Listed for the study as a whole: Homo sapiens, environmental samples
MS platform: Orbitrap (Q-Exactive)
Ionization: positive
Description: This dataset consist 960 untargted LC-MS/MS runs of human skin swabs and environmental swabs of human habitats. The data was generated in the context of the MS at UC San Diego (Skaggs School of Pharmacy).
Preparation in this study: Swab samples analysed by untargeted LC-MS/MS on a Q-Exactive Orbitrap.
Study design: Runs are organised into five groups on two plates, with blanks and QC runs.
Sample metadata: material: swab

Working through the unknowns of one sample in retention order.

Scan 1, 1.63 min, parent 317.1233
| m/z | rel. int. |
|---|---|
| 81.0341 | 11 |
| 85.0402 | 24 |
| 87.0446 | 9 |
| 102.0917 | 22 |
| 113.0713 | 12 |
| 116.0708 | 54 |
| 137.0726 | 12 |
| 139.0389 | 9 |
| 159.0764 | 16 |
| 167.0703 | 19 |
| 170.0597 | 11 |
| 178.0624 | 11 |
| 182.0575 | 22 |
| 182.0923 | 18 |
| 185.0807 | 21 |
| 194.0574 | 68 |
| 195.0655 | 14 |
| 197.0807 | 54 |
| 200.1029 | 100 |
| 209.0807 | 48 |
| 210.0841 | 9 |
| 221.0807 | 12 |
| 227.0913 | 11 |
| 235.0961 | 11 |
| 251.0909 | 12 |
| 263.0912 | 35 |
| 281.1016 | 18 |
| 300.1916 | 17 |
C14H21O8+; most likely C14H20O8 as [M+H]+. No structure assigned. (p = 0.96).
Fragment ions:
81.0341 = C5H5O+
87.0446 = C4H7O2+
139.0389 = C7H7O3+
167.0703 = C9H11O3+
178.0624 = C10H10O3+•
182.0575 = C9H10O4+•
185.0807 = C9H13O4+
194.0574 = C10H10O4+•
195.0655 = C10H11O4+
197.0807 = C10H13O4+
209.0807 = C11H13O4+
221.0807 = C12H13O4+ (C2H8O4 lost)
227.0913 = C11H15O5+ (C3H6O3 lost)
235.0961 = C13H15O4+ (CH6O4 lost)
251.0909 = C13H15O5+ (CH6O3 lost)
263.0912 = C14H15O5+ (3 H2O lost)
281.1016 = C14H17O6+ (2 H2O lost)

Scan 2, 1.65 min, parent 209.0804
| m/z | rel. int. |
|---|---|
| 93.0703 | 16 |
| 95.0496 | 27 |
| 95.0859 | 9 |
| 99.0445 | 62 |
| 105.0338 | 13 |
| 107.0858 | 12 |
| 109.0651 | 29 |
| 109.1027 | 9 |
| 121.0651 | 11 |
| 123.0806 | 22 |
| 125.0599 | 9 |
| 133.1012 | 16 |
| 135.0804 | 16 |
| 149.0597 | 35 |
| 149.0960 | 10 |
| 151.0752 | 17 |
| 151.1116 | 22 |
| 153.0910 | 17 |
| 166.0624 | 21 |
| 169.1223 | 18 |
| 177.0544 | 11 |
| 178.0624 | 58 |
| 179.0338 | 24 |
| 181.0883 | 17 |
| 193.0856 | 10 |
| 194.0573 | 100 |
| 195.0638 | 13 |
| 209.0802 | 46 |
C11H13O4+; most likely C11H12O4 as [M+H]+. No structure assigned. (p = 0.82).
Fragment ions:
93.0703 = C7H9+
95.0496 = C6H7O+
95.0859 = C7H11+
99.0445 = C5H7O2+
105.0338 = C7H5O+
107.0858 = C8H11+
109.0651 = C7H9O+
121.0651 = C8H9O+ (C3H4O3 lost)
123.0806 = C8H11O+ (C3H2O3 lost)
125.0599 = C7H9O2+ (C4H4O2 lost)
135.0804 = C9H11O+ (C2H2O3 lost)
149.0597 = C9H9O2+ (C2H4O2 lost)
151.0752 = C9H11O2+ (C2H2O2 lost)
153.0910 = C9H13O2+ (C2O2 lost)
166.0624 = C9H10O3+•
177.0544 = C10H9O3+ (CH4O lost)
178.0624 = C10H10O3+•
179.0338 = C9H7O4+ (C2H6 lost)
194.0573 = C10H10O4+•
209.0802 = C11H13O4+ (precursor)
Possible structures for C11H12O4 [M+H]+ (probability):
4,6,7-trimethoxy-1-benzofuran, COc1cc(OC)c2ccoc2c1OC, p=21%
4,5,7-trimethoxy-2-benzofuran, COc1cc(OC)c2cocc2c1OC, p=4%
4,5,6-trimethoxy-1-benzofuran, COc1cc2occc2c(OC)c1OC, p=4%
other, p=71%

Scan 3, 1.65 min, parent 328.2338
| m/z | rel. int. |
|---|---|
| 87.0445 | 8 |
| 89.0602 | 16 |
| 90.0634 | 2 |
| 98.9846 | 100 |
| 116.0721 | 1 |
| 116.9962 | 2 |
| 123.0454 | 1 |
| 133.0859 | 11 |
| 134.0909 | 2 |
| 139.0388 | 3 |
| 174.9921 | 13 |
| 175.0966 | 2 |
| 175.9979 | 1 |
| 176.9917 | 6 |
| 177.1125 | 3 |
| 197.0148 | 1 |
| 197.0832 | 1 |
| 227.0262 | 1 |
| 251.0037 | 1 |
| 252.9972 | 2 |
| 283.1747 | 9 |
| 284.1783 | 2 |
Ion formula probably C14H34NO7+. This scan alone may not settle the call. Much of the strong signal is not assigned to this ion.

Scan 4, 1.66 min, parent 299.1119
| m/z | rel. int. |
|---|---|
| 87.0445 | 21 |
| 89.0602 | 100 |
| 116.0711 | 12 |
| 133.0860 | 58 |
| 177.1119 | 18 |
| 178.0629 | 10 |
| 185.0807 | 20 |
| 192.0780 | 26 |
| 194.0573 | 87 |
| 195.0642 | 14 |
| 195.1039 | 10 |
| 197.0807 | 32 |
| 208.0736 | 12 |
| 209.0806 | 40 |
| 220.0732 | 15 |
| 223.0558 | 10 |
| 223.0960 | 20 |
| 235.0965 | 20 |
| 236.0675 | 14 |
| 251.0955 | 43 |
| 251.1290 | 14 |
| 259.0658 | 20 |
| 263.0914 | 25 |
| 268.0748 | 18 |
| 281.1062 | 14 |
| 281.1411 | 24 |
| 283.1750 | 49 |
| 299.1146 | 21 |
C14H19O7+; most likely C14H18O7 as [M+H]+. No structure assigned. (p = 0.81).
Fragment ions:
87.0445 = C4H7O2+
89.0602 = C4H9O2+
133.0860 = C6H13O3+
185.0807 = C9H13O4+
192.0780 = C11H12O3+•
194.0573 = C10H10O4+•
197.0807 = C10H13O4+
208.0736 = C11H12O4+•
209.0806 = C11H13O4+ (C3H6O3 lost)
220.0732 = C12H12O4+•
223.0960 = C12H15O4+ (C2H4O3 lost)
235.0965 = C13H15O4+ (CH2O2 + H2O lost)
236.0675 = C12H12O5+•
263.0914 = C14H15O5+ (2 H2O lost)
299.1146 = C14H19O7+ (precursor)

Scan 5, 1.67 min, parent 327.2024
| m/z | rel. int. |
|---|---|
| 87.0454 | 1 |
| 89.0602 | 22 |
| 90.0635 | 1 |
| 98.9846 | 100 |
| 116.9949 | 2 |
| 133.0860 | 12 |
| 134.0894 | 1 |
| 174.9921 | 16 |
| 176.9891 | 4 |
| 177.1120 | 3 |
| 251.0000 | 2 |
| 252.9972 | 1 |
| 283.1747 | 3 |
Ion formula C14H31O8+; adduct and structure open. This scan alone may not settle the call. Much of the strong signal is not assigned to this ion.

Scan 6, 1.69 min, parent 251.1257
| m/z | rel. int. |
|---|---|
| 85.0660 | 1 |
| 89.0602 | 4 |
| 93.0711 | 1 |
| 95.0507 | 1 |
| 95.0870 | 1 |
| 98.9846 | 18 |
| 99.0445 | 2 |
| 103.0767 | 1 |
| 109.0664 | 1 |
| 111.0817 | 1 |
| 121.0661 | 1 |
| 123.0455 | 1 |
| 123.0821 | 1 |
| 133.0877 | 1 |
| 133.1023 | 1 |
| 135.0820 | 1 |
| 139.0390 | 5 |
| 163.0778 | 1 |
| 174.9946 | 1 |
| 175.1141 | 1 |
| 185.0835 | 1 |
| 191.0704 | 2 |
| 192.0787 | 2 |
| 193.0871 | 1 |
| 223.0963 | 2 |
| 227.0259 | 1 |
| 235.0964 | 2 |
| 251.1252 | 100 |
C12H20NaO4+; most likely C12H20O4 as [M+Na]+. No structure assigned. (p = 0.81).
Fragment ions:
89.0602 = C4H9O2+
99.0445 = C5H7O2+
139.0390 = C7H7O3+
251.1252 = C12H20NaO4+ (precursor)

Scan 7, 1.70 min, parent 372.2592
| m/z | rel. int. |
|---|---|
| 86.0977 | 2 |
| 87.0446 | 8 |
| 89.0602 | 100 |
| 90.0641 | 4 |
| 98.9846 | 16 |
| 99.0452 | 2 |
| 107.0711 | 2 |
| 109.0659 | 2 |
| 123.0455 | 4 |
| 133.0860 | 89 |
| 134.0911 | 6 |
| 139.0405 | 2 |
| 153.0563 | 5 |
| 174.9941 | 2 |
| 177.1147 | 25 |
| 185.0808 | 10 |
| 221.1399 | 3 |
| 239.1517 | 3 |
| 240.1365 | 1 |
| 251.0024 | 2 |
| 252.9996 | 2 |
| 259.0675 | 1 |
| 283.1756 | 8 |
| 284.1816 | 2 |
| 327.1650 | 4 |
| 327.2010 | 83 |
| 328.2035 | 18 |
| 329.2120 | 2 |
Ion formula probably C16H38NO8+. Class: Organooxygen compounds. (p = 0.87).
Fragment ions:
87.0446 = C4H7O2+
89.0602 = C4H9O2+
133.0860 = C6H13O3+
177.1147 = C11H15NO+•
185.0808 = C9H13O4+
283.1756 = C12H27O7+ (C4H11NO lost)
327.2010 = C14H31O8+ (C2H7N lost)

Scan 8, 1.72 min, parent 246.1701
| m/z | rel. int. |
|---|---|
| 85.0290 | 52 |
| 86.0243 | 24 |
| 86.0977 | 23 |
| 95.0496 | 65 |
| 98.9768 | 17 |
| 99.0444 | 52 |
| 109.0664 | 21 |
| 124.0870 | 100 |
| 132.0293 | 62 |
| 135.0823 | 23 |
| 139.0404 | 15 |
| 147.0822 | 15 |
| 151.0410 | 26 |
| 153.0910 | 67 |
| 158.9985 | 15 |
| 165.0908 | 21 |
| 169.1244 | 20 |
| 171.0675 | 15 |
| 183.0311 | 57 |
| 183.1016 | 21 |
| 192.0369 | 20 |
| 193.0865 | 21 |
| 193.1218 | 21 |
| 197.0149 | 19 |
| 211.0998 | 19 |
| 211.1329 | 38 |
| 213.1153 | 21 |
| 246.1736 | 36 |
Ion formula C12H24NO4+; adduct and structure open.

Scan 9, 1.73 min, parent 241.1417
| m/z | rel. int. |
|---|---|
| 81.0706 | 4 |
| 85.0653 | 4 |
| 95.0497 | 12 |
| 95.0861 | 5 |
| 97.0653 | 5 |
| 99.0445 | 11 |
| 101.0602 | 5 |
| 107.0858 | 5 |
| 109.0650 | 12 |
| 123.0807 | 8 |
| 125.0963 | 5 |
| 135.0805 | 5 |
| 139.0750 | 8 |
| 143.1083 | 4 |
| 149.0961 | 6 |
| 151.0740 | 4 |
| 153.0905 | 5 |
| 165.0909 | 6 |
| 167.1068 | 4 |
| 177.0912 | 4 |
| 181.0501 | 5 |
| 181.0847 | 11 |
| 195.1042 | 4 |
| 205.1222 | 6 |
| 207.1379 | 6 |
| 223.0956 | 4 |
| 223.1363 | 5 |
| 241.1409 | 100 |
Ion formula probably C11H22NaO4+. This scan alone may not settle the call. (p = 0.80).
Fragment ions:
81.0706 = C6H9+
85.0653 = C5H9O+
95.0497 = C6H7O+
95.0861 = C7H11+
97.0653 = C6H9O+
99.0445 = C5H7O2+
101.0602 = C5H9O2+
107.0858 = C8H11+
109.0650 = C7H9O+
123.0807 = C8H11O+
125.0963 = C8H13O+
135.0805 = C9H11O+
139.0750 = C8H11O2+
149.0961 = C10H13O+ (CH9NaO3 lost)
151.0740 = C7H12NaO2+ (C4H10O2 lost)
153.0905 = C9H13O2+ (C2H9NaO2 lost)
167.1068 = C10H15O2+ (CH7NaO2 lost)
241.1409 = C11H22NaO4+ (precursor)

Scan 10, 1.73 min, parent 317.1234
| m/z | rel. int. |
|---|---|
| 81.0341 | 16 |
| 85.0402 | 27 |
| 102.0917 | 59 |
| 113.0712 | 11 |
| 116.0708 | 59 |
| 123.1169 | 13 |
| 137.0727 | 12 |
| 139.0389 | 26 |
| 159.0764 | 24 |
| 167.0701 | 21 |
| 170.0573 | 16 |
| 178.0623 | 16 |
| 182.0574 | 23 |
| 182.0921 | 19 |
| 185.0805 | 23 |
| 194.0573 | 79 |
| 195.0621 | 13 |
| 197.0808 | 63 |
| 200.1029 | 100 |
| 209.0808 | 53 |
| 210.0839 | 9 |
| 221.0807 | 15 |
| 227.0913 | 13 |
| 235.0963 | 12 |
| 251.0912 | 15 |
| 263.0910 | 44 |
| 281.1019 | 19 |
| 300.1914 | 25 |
C14H21O8+; most likely C14H20O8 as [M+H]+. No structure assigned. (p = 0.96).
Fragment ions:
81.0341 = C5H5O+
123.1169 = C9H15+
139.0389 = C7H7O3+
167.0701 = C9H11O3+
170.0573 = C8H10O4+•
178.0623 = C10H10O3+•
182.0574 = C9H10O4+•
185.0805 = C9H13O4+
194.0573 = C10H10O4+•
197.0808 = C10H13O4+
209.0808 = C11H13O4+
221.0807 = C12H13O4+ (C2H8O4 lost)
227.0913 = C11H15O5+ (C3H6O3 lost)
235.0963 = C13H15O4+ (CH6O4 lost)
251.0912 = C13H15O5+ (CH6O3 lost)
263.0910 = C14H15O5+ (3 H2O lost)
281.1019 = C14H17O6+ (2 H2O lost)

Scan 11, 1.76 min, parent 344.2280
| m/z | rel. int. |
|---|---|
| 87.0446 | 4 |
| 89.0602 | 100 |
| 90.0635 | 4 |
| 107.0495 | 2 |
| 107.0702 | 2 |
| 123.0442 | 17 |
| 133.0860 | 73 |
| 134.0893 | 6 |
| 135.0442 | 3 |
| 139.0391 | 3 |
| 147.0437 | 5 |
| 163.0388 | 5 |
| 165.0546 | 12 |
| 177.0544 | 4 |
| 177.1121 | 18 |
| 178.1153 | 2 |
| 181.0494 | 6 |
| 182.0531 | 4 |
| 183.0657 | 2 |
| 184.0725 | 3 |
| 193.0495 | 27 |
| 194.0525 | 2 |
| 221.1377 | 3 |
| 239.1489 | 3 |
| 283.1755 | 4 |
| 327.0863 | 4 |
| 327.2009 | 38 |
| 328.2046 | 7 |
Likely heptaethylene glycol, OCCOCCOCCOCCOCCOCCOCCO (C14H30O8, [M+NH4]+). (p = 0.80).
Fragment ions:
89.0602 = C4H9O2+
123.0442 = C7H7O2+
133.0860 = C6H13O3+
147.0437 = C9H7O2+
165.0546 = C9H9O3+
177.1121 = C8H17O4+
283.1755 = C12H27O7+ (C2H7NO lost)
327.2009 = C14H31O8+ (NH3 lost)
Possible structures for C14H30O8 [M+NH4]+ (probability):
heptaethylene glycol, OCCOCCOCCOCCOCCOCCOCCO, p=80%
other, p=20%

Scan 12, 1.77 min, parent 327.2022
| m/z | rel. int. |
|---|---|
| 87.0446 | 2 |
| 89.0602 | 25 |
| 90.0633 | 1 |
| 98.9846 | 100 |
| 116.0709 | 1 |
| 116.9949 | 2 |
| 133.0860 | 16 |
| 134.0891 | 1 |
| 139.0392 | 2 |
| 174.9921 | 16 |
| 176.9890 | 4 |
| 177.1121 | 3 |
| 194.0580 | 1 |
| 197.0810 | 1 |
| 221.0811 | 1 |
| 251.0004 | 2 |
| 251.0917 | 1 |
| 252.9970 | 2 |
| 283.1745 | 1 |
Ion formula C14H31O8+; adduct and structure open. This scan alone may not settle the call. Much of the strong signal is not assigned to this ion.

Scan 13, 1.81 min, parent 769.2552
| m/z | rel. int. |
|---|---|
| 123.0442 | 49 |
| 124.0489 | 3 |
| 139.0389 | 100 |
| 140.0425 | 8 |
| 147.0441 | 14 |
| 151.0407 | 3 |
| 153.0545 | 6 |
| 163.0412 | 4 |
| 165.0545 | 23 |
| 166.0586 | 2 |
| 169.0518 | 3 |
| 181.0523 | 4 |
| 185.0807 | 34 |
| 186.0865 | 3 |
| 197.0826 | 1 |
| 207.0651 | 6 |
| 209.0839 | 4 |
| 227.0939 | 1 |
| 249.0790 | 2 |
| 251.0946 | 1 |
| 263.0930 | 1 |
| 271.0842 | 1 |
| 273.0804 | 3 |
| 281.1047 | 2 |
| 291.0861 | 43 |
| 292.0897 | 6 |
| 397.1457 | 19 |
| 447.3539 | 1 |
Ion formula probably C35H45O19+. (p = 0.67).
Fragment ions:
123.0442 = C7H7O2+
139.0389 = C7H7O3+
147.0441 = C9H7O2+
153.0545 = C8H9O3+
165.0545 = C9H9O3+
185.0807 = C9H13O4+
207.0651 = C11H11O4+
291.0861 = C15H15O6+
397.1457 = C26H21O4+

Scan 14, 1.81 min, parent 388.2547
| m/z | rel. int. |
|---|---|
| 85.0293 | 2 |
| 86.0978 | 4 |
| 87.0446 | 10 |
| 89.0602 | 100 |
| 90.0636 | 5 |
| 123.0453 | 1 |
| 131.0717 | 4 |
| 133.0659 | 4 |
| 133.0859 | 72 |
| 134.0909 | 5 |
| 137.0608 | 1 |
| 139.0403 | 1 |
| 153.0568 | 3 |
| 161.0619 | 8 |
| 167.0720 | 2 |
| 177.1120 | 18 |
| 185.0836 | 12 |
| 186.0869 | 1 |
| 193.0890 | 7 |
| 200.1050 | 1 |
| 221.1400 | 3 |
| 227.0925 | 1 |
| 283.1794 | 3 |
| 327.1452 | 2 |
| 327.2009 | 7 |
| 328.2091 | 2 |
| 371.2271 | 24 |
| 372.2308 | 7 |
Likely Octaethylene glycol, OCCOCCOCCOCCOCCOCCOCCOCCO (C16H34O9, [M+NH4]+). (p = 0.88).
Fragment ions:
87.0446 = C4H7O2+
89.0602 = C4H9O2+
133.0859 = C6H13O3+
177.1120 = C8H17O4+
327.2009 = C14H31O8+ (C2H7NO lost)
371.2271 = C16H35O9+ (NH3 lost)
Possible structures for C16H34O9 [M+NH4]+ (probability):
Octaethylene glycol, OCCOCCOCCOCCOCCOCCOCCOCCO, p=88%
other, p=12%

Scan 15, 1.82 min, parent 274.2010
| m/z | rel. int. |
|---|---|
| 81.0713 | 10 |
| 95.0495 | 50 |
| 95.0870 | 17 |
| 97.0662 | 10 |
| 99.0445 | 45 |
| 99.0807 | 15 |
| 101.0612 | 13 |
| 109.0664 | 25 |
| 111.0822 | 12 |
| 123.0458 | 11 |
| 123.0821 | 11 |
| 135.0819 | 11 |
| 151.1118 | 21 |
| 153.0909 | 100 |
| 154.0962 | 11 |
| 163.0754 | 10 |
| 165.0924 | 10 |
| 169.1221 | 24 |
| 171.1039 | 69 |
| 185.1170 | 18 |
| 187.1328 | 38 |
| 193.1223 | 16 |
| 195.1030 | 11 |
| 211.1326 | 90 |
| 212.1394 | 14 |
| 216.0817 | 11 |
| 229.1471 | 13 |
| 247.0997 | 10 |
Ion formula probably C14H28NO4+.

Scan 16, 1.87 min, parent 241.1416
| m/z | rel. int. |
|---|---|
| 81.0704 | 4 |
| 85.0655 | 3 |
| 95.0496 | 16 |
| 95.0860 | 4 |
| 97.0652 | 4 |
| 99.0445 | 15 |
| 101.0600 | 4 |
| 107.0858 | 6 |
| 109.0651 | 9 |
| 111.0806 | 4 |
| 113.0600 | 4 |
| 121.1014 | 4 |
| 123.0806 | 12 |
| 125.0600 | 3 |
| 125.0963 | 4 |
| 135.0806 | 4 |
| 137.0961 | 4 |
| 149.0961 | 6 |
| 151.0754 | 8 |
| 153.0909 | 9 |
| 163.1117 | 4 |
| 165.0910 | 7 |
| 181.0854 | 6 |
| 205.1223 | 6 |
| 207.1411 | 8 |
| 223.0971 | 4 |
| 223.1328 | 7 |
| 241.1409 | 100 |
By mass alone: 149.0961 C10H13O+, 137.0961 C9H13O+, 135.0806 C9H11O+, 101.0600 C5H9O2+, 85.0655 C5H9O+.

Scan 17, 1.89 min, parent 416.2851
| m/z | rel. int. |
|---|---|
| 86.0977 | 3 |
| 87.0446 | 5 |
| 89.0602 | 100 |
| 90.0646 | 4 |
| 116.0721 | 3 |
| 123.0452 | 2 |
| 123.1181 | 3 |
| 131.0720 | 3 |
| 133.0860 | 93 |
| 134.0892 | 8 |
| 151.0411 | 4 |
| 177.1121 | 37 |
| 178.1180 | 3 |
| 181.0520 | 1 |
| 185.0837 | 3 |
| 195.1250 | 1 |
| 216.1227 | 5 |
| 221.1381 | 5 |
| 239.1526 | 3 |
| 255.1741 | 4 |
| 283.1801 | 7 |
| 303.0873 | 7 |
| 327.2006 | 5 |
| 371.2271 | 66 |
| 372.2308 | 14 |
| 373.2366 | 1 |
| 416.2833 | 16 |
C18H42NO9+; most likely C18H38O9 as [M+NH4]+. No structure assigned. Class: Organooxygen compounds. (p = 0.84).
Fragment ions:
87.0446 = C4H7O2+
89.0602 = C4H9O2+
133.0860 = C6H13O3+
177.1121 = C8H17O4+
216.1227 = C10H18NO4+
221.1381 = C10H21O5+
327.2006 = C14H31O8+ (C4H11NO lost)
371.2271 = C16H35O9+ (C2H7N lost)
416.2833 = C18H42NO9+ (precursor)
Possible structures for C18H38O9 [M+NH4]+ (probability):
3,6,9,12,15,18,21,24-octaoxahexacosan-1-ol, CCOCCOCCOCCOCCOCCOCCOCCOCCO, p=41%
other, p=59%

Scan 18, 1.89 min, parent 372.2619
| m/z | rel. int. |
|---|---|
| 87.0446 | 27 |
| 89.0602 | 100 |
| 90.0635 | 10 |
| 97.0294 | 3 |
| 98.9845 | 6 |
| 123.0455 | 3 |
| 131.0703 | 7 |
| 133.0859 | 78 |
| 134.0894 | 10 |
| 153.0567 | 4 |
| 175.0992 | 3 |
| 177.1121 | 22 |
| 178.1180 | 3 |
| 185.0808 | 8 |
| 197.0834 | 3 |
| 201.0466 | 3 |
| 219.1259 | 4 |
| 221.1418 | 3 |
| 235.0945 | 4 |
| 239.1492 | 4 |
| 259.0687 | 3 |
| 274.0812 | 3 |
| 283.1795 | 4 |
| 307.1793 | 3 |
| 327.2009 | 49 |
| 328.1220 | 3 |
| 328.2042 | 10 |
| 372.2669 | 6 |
By mass alone: 133.0859 C6H13O3+, 131.0703 C6H11O3+, 89.0602 C4H9O2+, 87.0446 C4H7O2+.

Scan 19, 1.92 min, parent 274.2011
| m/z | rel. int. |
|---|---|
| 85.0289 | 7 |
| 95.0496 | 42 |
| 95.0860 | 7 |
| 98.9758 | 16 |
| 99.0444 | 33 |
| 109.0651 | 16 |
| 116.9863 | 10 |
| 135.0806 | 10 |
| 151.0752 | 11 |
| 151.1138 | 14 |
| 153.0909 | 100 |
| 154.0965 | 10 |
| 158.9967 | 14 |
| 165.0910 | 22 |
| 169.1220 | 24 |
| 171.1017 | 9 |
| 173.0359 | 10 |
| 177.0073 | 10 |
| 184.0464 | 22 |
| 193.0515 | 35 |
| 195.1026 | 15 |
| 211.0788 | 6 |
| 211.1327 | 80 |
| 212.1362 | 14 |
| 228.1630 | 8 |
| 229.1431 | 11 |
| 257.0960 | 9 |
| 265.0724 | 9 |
C14H28NO4+; most likely C14H24O4 as [M+NH4]+. No structure assigned.
